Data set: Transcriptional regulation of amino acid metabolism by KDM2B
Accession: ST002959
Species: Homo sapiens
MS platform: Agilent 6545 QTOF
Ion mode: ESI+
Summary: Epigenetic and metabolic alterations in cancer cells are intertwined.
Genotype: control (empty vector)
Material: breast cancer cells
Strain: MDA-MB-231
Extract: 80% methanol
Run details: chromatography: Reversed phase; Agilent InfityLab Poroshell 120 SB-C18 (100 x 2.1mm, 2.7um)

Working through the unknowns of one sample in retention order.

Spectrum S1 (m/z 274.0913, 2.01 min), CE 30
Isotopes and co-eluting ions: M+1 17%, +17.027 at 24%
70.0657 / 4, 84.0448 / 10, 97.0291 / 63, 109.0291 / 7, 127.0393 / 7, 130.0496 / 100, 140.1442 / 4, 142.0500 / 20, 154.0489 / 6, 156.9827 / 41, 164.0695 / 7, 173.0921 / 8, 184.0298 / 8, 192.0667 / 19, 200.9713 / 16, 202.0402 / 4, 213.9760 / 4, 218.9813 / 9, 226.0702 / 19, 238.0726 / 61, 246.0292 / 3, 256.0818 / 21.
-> Tentative composition C11H16NO7+. Another ion of the same compound would help confirm this. Confidence 0.69.

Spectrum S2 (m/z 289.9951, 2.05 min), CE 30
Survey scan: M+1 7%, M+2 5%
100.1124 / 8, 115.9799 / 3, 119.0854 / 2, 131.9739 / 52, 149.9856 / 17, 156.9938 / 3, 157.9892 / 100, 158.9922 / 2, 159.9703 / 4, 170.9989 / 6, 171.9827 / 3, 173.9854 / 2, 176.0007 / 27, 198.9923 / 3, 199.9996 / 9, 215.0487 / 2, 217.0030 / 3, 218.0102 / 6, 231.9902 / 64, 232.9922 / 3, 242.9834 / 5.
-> Probably not a sample metabolite as such: iron adduct ion, FeC9H11N2O4Na+. Confidence 0.91.

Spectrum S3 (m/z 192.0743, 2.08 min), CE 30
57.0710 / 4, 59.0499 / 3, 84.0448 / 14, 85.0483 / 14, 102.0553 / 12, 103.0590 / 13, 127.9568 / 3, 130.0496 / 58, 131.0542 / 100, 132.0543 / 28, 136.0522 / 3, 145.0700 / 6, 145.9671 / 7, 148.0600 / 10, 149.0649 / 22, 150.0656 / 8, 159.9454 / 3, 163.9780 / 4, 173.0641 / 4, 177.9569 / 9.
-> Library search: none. No formula scored well. Neutral losses: C2H4O2 to 132.0543. Small ions: 102.0553 C4H8NO2+, 84.0448 C4H6NO+.
